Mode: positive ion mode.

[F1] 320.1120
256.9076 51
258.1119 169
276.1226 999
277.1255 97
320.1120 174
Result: C16H18NO6+; most likely C16H17NO6 as [M+H]+. No structure assigned. This scan alone may not settle the call. Confidence 0.89. RT = 3.2 min.
Peaks:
  258.1119 C15H16NO3+ (loss of CH2O3)
  276.1226 C15H18NO4+ (loss of CO2)
  320.1120 C16H18NO6+ (precursor)

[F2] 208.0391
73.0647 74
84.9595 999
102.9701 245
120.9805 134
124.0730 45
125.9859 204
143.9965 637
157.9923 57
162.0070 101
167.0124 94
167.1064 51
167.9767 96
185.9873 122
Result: Probably not a sample metabolite as such: calcium adduct ion, CaC7H10N3O2+. Confidence 0.63. RT = 3.2 min

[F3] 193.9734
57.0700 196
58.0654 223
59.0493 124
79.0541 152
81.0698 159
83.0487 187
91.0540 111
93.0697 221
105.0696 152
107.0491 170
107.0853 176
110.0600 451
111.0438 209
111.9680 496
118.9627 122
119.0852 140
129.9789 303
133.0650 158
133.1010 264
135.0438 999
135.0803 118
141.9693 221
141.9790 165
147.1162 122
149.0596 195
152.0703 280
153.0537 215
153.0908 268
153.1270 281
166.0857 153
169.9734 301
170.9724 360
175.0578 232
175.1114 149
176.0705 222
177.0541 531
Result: No annotation. RT = 3.2 min

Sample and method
MS platform: Q Exactive
Study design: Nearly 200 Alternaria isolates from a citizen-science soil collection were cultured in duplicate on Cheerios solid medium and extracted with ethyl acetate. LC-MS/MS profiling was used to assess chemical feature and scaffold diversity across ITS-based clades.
This injection: method: C18 reverse phase, positive ESI, Q Exactive; run type: standard; extract: ethyl acetate
Study: Chemical and Genetic Fungal Diversity
